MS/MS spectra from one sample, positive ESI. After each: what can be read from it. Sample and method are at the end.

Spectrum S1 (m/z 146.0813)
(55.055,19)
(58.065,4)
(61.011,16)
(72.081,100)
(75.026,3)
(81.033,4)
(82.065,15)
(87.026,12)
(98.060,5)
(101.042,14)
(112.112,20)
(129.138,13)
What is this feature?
Likely formula C6H11NO3 ([M+H]+, ion C6H12NO3+). Class: Carboxylic acids and derivatives. Confidence 0.87. The spectrum may be mixed. RT 12.5 min. Collision energy 30.
Candidates for C6H11NO3 [M+H]+, with the chance of each: 2-formamido-3-methylbutanoic acid, CC(C)C(NC=O)C(=O)O 0.07 | 3-amino-4-methyl-2-oxopentanoic acid, CC(C)C(N)C(=O)C(=O)O 0.05 | N-Isobutyrylglycine, CC(C)C(=O)NCC(=O)O 0.04 | something else 0.84
Peak formulas, by exact mass: 55.055 C4H7+ loss of C2H5NO3 | 58.065 C3H8N+ loss of C3H4O3 | 72.081 C4H10N+ loss of C2H2O3 | 81.033 C5H5O+ loss of CH7NO2 | 82.065 C5H8N+ loss of CH2O2 + H2O | 98.060 C5H8NO+ loss of CH4O2

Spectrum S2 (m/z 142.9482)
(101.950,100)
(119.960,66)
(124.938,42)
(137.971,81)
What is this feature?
Reads as inorganic or metal-containing ion. Confidence 0.80. The spectrum may be mixed. RT 12.5 min. Collision energy 30.

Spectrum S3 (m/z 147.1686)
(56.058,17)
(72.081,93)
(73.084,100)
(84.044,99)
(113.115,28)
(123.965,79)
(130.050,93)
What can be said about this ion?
Ion formula C7H20N3+; adduct and structure open. The selected precursor is its M+1 isotope peak. The spectrum may be mixed. RT 12.5 min. Collision energy 30.

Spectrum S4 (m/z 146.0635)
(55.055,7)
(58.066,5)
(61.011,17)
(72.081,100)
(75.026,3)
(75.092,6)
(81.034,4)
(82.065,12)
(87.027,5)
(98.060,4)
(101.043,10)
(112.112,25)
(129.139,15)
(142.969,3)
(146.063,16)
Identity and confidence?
Likely formula C6H11NOS ([M+H]+, ion C6H12NOS+). Confidence 0.88. The spectrum may be mixed. RT 12.5 min. Collision energy 30.
Candidates for C6H11NOS [M+H]+, with the chance of each: 2-propan-2-yl-1,3-thiazolidin-4-one, CC(C)C1NC(=O)CS1 0.12 | 6,6-dimethylthiomorpholin-3-one, CC1(C)CNC(=O)CS1 0.05 | 2-propyl-1,3-thiazolidin-4-one, CCCC1NC(=O)CS1 0.04 | something else 0.79
Peak formulas, by exact mass: 55.055 C4H7+ loss of C2H5NOS | 58.066 C3H8N+ loss of C3H4OS | 61.011 C2H5S+ loss of C4H7NO | 72.081 C4H10N+ loss of C2H2OS | 82.065 C5H8N+ loss of CH4OS | 87.027 C4H7S+ loss of C2H5NO | 98.060 C5H8NO+ loss of CH4S | 101.043 C5H9S+ loss of CH3NO | 146.063 precursor

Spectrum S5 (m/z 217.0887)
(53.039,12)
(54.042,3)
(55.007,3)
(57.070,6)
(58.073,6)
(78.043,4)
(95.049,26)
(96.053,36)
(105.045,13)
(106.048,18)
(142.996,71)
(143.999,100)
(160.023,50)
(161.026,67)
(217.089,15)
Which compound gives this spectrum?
Probably not a sample metabolite as such: magnesium adduct ion, MgC4H16N3O4Na+. Confidence 0.55. RT 12.5 min. Collision energy 30.

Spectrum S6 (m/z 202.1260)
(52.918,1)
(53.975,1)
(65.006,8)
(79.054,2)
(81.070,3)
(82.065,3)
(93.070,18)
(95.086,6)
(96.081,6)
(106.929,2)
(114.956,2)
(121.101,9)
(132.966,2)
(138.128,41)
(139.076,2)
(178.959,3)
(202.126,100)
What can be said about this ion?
Likely 9-methanesulfinylnonanenitrile, C[S+]([O-])CCCCCCCCC#N (C10H19NOS, [M+H]+). Confidence 0.78. RT 12.5 min. Collision energy 30.
Candidates for C10H19NOS [M+H]+, with the chance of each: 9-methanesulfinylnonanenitrile, C[S+]([O-])CCCCCCCCC#N 0.78 | something else 0.22
Peak formulas, by exact mass: 65.006 CH5OS+ | 79.054 C6H7+ | 81.070 C6H9+ | 82.065 C5H8N+ | 93.070 C7H9+ | 95.086 C7H11+ | 96.081 C6H10N+ | 121.101 C9H13+ loss of CH7NOS | 138.128 C9H16N+ loss of CH4OS | 202.126 precursor

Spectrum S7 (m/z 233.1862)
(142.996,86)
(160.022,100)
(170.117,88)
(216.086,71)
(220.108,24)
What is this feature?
Tentative composition C11H25N2O3+. Some main peaks are unassigned, so the spectrum may be mixed. The spectrum may be mixed. RT 12.6 min. Collision energy 30.

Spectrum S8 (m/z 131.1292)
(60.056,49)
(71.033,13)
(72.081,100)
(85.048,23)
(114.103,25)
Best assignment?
Likely Agmatine, N=C(N)NCCCCN or a close isomer (C5H14N4, [M+H]+). Confidence 0.85. RT 12.5 min. Collision energy 30.
Candidates for C5H14N4 [M+H]+, with the chance of each: Agmatine, N=C(N)NCCCCN 0.47 | something else 0.53
Peak formulas, by exact mass: 72.081 C4H10N+ loss of CH5N3 | 114.103 C5H12N3+ loss of NH3

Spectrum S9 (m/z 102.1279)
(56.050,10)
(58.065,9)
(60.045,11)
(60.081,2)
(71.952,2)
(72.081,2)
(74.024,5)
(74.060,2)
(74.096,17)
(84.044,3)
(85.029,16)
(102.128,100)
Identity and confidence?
[M+H]+ of C6H15N; best candidate, uncertain: Triethylamine, CCN(CC)CC. The spectrum may be mixed. RT 12.5 min. Collision energy 30.

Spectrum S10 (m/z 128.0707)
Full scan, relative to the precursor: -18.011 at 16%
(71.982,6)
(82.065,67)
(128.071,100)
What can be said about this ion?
Likely formula C6H9NO2 ([M+H]+, ion C6H10NO2+). This scan alone may not settle the call. Confidence 0.78. RT 12.6 min. Collision energy 30.
Peak formulas, by exact mass: 82.065 C5H8N+ loss of CH2O2 | 128.071 precursor

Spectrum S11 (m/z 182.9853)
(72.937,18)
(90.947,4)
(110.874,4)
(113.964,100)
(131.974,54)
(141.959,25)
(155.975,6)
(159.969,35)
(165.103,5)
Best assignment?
Reads as inorganic or metal-containing ion. Confidence 0.80. RT 12.5 min. Collision energy 30.

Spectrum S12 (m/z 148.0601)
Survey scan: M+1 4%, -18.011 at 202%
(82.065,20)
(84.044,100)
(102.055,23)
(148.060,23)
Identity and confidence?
Likely glutamic acid, NC(CCC(=O)O)C(=O)O (C5H9NO4, [M+H]+). Class: Carboxylic acids and derivatives. This scan alone may not settle the call. Confidence 0.88. RT 12.5 min. Collision energy 30.
Candidates for C5H9NO4 [M+H]+, with the chance of each: glutamic acid, NC(CCC(=O)O)C(=O)O 0.88 | something else 0.12
Peak formulas, by exact mass: 84.044 C4H6NO+ loss of CH2O2 + H2O | 102.055 C4H8NO2+ loss of CH2O2 | 148.060 precursor

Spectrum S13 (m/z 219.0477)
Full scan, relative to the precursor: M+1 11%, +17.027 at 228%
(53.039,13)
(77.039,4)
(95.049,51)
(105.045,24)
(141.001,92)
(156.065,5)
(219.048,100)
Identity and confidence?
Likely Diphenylsulfone, O=S(=O)(c1ccccc1)c1ccccc1 (C12H10O2S, [M+H]+). Class: Benzene and substituted derivatives. Confidence 0.90. RT 12.5 min. Collision energy 30.
Candidates for C12H10O2S [M+H]+, with the chance of each: Diphenylsulfone, O=S(=O)(c1ccccc1)c1ccccc1 0.90 | something else 0.10
Peak formulas, by exact mass: 53.039 C4H5+ | 77.039 C6H5+ phenyl | 95.049 C6H7O+ | 141.001 C6H5O2S+ loss of C6H6 | 219.048 precursor

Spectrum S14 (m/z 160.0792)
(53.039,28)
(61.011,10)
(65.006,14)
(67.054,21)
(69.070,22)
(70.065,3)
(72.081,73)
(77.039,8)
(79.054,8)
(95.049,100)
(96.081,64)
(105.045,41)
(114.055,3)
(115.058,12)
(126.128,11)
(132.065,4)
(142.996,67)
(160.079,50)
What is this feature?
Likely 6-methylsulfinylhexanenitrile, C[S+]([O-])CCCCCC#N (C7H13NOS, [M+H]+). Confidence 0.72. RT 12.5 min. Collision energy 30.
Candidates for C7H13NOS [M+H]+, with the chance of each: 6-methylsulfinylhexanenitrile, C[S+]([O-])CCCCCC#N 0.72 | something else 0.28
Peak formulas, by exact mass: 53.039 C4H5+ | 61.011 C2H5S+ loss of C5H9NO | 65.006 CH5OS+ loss of C6H9N | 67.054 C5H7+ loss of C2H7NOS | 69.070 C5H9+ loss of C2H5NOS | 72.081 C4H10N+ loss of C3H4OS | 77.039 C6H5+ loss of CH9NOS | 79.054 C6H7+ loss of CH7NOS | 95.049 C6H7O+ loss of CH7NS | 96.081 C6H10N+ loss of CH4OS | 115.058 C6H11S+ loss of CH3NO | 160.079 precursor

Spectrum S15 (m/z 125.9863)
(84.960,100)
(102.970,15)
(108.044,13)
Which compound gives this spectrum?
Probably not a sample metabolite as such: calcium adduct ion, CaC3H4NO2+. Confidence 0.65. RT 12.5 min. Collision energy 30.

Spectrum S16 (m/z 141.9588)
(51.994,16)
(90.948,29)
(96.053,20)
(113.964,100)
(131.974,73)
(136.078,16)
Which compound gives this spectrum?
Reads as inorganic or metal-containing ion. Confidence 0.80. RT 12.5 min. Collision energy 30.

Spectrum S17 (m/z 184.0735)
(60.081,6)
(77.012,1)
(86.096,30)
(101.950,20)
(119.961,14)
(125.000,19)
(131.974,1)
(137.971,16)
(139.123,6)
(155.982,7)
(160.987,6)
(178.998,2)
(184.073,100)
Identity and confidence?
Best structure, with high confidence: Phosphocholine, C[N+](C)(C)CCOP(=O)([O-])O (C5H15NO4P, [M]+). RT 12.5 min. Collision energy 30.

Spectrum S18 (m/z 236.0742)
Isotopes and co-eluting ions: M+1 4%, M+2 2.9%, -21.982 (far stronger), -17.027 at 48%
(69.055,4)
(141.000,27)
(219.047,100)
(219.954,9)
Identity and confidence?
Tentative composition C12H14NO2S+. Confidence 0.88. RT 12.5 min. Collision energy 30.
Peak formulas, by exact mass: 141.000 C6H5O2S+ loss of C6H9N | 219.047 C12H11O2S+ loss of NH3

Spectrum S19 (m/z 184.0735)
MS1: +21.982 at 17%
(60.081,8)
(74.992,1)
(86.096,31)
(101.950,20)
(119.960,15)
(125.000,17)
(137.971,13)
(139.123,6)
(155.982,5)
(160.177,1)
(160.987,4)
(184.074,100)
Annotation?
Best structure, with high confidence: Phosphocholine, C[N+](C)(C)CCOP(=O)([O-])O (C5H15NO4P, [M]+). RT 12.5 min. Collision energy 30.

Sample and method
Organism or sample type: Arabidopsis thaliana
Instrument: Thermo Q Exactive HF hybrid Orbitrap
Material: plant tissue
Method: HILIC amide, positive mode
Project: Arabidopsis Nit1 knockout metabolomics
